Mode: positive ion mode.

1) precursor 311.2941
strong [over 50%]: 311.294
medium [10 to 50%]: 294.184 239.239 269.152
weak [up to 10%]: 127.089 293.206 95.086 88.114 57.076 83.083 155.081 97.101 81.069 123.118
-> By mass alone: 123.118 C9H15+, 97.101 C7H13+, 95.086 C7H11+. Eluted at 234 s.

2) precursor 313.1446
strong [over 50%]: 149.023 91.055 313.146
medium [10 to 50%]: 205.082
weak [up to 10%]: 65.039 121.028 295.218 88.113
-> Likely Benzyl butyl phthalate, CCCCOC(=O)c1ccccc1C(=O)OCc1ccccc1 or a close isomer (C19H20O4, [M+H]+). Estimated probability 0.81. Eluted at 236 s.
Assigned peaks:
  65.039 C5H5+
  91.055 C7H7+
  149.023 C8H5O3+
  313.146 C19H21O4+ precursor
Chance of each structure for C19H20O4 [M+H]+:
  0.45 Benzyl butyl phthalate, CCCCOC(=O)c1ccccc1C(=O)OCc1ccccc1
  0.55 none of these

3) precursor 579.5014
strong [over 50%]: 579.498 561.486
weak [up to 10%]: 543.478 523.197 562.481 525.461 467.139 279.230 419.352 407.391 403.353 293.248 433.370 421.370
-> Ion formula probably C36H67O5+. A better scan would help confirm this. Eluted at 228 s.

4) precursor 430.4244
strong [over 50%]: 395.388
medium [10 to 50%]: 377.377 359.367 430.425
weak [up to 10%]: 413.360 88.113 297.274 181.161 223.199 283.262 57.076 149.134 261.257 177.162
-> Likely formula C26H52O3 ([M+NH4]+, ion C26H56NO3+). Class: Fatty Acyls. A better scan would help confirm this. Estimated probability 0.89. Eluted at 221 s.
Assigned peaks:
  359.367 C26H47+
  377.377 C26H49O+
  395.388 C26H51O2+
  430.425 C26H56NO3+ precursor
Chance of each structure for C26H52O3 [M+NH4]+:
  0.05 18-hydroxyhexacosanoic acid, CCCCCCCCC(O)CCCCCCCCCCCCCCCCC(=O)O
  0.04 17-hydroxyhexacosanoic acid, CCCCCCCCCC(O)CCCCCCCCCCCCCCCC(=O)O
  0.04 16-hydroxyhexacosanoic acid, CCCCCCCCCCC(O)CCCCCCCCCCCCCCC(=O)O
  0.04 20-hydroxyhexacosanoic acid, CCCCCCC(O)CCCCCCCCCCCCCCCCCCC(=O)O
  0.04 9-hydroxyhexacosanoic acid, CCCCCCCCCCCCCCCCCC(O)CCCCCCCC(=O)O
  0.79 none of these

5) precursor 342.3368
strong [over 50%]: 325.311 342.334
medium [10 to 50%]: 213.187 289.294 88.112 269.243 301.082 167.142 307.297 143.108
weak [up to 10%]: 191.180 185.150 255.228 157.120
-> Ranked ion formulas (unconfirmed): C21H44NO2+ (20% of fragment height). Losses from the precursor: NH3 to 325.311. By mass alone: 88.112 C5H14N+. Eluted at 242 s.

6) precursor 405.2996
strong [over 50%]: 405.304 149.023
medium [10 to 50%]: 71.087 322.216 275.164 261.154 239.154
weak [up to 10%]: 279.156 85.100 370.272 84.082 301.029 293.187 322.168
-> The ion is C25H41O4+. A better scan would help confirm this. Eluted at 259 s.

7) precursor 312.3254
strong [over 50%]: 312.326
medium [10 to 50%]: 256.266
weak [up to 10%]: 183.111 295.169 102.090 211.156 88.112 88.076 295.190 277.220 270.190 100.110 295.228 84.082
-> Likely formula C20H41NO ([M+H]+, ion C20H42NO+). Eluted at 221 s.

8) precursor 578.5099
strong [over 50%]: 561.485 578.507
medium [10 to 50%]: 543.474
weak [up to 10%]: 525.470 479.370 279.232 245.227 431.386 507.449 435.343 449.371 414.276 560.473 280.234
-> Ranked ion formulas (unconfirmed): C31H68N3O6+ (67% of fragment height). Losses from the precursor: NH3 to 561.485, H2O + NH3 to 543.474. Eluted at 260 s.

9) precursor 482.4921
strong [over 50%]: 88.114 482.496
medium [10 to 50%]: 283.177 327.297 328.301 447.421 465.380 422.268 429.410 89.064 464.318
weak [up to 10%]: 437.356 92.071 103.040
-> By mass alone: 103.040 C4H7O3+, 92.071 C3H10NO2+. Eluted at 224 s.

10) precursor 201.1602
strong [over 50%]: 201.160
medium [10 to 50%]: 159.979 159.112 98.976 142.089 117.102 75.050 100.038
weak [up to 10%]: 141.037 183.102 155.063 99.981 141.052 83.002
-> Losses from the precursor: C3H9N to 142.089. By mass alone: 117.102 C5H13N2O+. Eluted at 238 s.

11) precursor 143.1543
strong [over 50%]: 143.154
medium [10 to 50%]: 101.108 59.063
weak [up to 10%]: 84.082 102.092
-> Likely formula C8H18N2 ([M+H]+, ion C8H19N2+). Eluted at 236 s.

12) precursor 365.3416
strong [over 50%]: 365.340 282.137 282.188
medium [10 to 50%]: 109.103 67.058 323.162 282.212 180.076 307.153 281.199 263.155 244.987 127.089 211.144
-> Ion formula probably C24H45O2+. A better scan would help confirm this. Eluted at 219 s.

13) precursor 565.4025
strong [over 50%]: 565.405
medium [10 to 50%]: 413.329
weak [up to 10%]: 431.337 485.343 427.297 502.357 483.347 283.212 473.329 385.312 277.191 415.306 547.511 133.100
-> Ion formula probably C40H53O2+. A better scan would help confirm this. Eluted at 263 s.

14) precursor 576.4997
strong [over 50%]: 576.494 559.471 279.232
medium [10 to 50%]: 541.462
weak [up to 10%]: 447.347 523.447 137.132 209.152 95.087 261.220 223.169 243.210 81.071 123.117
-> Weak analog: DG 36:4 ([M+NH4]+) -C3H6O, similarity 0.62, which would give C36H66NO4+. Ranked ion formulas (unconfirmed): C36H66NO4+ (69% of fragment height). The first would be C36H62O4 as [M+NH4]+. If C36H66NO4+: fragments: 559.471 C36H63O4+, 541.462 C36H61O3+, 447.347 C28H47O4+, 279.232 C18H31O2+. Eluted at 238 s.

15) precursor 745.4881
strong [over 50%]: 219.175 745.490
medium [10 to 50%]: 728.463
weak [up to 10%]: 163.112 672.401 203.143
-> [M+NH4]+ of C44H61N3O6; best candidate, uncertain: CC(C)(C)c1cc(Cn2c(=O)n(Cc3cc(C(C)(C)C)c(O)c(C(C)(C)C)c3)c(=O)n(Cc3cc(C(C)(C)C)c(O)c(C(C)(C)C)c3)c2=O)ccc1O. Class: Benzene and substituted derivatives. Estimated probability 0.67. Eluted at 251 s.
Assigned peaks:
  163.112 C11H15O+
  219.175 C15H23O+
  728.463 C44H62N3O6+
  745.490 C44H65N4O6+ precursor
Chance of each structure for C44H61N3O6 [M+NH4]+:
  0.67 CC(C)(C)c1cc(Cn2c(=O)n(Cc3cc(C(C)(C)C)c(O)c(C(C)(C)C)c3)c(=O)n(Cc3cc(C(C)(C)C)c(O)c(C(C)(C)C)c3)c2=O)ccc1O
  0.33 none of these

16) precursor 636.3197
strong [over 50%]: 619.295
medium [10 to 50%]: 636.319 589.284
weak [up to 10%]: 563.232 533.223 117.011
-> Ranked ion formulas (unconfirmed): C33H50NO9S+ (94% of fragment height). Losses from the precursor: NH3 to 619.295. Eluted at 254 s.

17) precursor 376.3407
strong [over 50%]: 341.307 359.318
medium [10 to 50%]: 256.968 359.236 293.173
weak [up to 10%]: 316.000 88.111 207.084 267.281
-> A weak lead: MG 18:0, C21H42O4, [M+NH4]+. A better scan would help confirm this. Estimated probability 0.58. Eluted at 221 s.
Assigned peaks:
  341.307 C21H41O3+
  359.318 C21H43O4+

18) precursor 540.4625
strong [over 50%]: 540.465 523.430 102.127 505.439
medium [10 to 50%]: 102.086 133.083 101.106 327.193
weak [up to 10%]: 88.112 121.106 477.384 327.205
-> Ion formula probably C32H62NO5+. A better scan would help confirm this. Eluted at 240 s.

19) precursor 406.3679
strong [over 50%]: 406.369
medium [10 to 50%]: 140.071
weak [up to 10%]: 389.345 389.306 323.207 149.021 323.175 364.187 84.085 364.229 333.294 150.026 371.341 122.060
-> Ion formula probably C26H48NO2+. Estimated probability 0.52. Eluted at 245 s.
Assigned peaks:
  122.060 C7H8NO+
  140.071 C7H10NO2+
  389.345 C26H45O2+
  406.369 C26H48NO2+ precursor
Chance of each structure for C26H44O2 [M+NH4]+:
  0.30 nonadecyl benzoate, CCCCCCCCCCCCCCCCCCCOC(=O)c1ccccc1
  0.03 CC(C)CCCCCCCCCCCCCCCCOC(=O)c1ccccc1 (in silico)
  0.67 none of these

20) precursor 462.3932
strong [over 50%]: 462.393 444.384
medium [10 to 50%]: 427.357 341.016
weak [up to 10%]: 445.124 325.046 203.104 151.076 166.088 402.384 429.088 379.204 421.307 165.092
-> Ion formula probably C29H52NO3+. This ion alone may not settle the call. Estimated probability 0.67. Eluted at 242 s.
Assigned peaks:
  151.076 C9H11O2+
  165.092 C10H13O2+
  427.357 C29H47O2+
  444.384 C29H50NO2+
  462.393 C29H52NO3+ precursor

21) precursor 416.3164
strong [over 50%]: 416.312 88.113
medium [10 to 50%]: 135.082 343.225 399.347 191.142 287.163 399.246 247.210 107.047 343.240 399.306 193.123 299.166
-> By mass alone: 88.113 C5H14N+. Eluted at 259 s.

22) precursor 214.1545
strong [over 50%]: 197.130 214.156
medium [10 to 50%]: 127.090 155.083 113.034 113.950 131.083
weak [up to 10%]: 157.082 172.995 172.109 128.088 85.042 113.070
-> Ion formula probably C10H20N3O2+. This ion alone may not settle the call. Eluted at 236 s.

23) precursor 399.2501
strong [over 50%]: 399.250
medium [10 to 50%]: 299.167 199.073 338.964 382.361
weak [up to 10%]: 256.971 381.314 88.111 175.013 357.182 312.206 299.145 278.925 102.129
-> The ion is C18H40O7P+. A better scan would help confirm this. Eluted at 221 s.

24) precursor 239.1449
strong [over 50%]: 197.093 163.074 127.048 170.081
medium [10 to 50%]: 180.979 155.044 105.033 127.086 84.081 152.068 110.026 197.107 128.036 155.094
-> Unknown. Eluted at 264 s.

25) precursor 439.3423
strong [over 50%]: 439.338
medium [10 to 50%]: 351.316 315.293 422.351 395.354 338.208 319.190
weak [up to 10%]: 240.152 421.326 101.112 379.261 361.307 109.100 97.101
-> Losses from the precursor: CO2 to 395.354. By mass alone: 97.101 C7H13+. Eluted at 239 s.

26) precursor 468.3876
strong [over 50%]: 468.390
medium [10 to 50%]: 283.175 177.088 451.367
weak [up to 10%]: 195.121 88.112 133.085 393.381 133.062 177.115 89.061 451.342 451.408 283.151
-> Ion formula probably C24H54NO7+. Eluted at 237 s.

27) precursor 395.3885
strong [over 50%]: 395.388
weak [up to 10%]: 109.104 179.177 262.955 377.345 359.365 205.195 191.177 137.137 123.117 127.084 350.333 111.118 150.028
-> Losses from the precursor: C2H7N to 350.333. By mass alone: 123.117 C9H15+, 111.118 C8H15+. Eluted at 221 s.

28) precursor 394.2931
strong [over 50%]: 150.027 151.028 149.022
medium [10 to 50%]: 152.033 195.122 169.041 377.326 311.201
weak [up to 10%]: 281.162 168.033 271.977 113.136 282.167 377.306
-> No annotation. Eluted at 244 s.

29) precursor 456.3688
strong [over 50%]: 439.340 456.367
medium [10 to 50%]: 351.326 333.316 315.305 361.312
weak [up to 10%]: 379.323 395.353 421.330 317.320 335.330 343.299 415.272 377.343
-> Likely formula C26H46O5 ([M+NH4]+, ion C26H50NO5+). Estimated probability 0.99. Eluted at 237 s.
Assigned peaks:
  315.305 C23H39+
  317.320 C23H41+
  333.316 C23H41O+
  335.330 C23H43O+
  351.326 C23H43O2+
  361.312 C24H41O2+
  379.323 C24H43O3+
  395.353 C25H47O3+
  421.330 C26H45O4+
  456.367 C26H50NO5+ precursor
Chance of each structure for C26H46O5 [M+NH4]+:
  0.46 CCCCCCCCCCCCCCCCCC=C1CC(CO)(COC(C)=O)OC1=O
  0.54 none of these

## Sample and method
Run type: pooled QC
Method: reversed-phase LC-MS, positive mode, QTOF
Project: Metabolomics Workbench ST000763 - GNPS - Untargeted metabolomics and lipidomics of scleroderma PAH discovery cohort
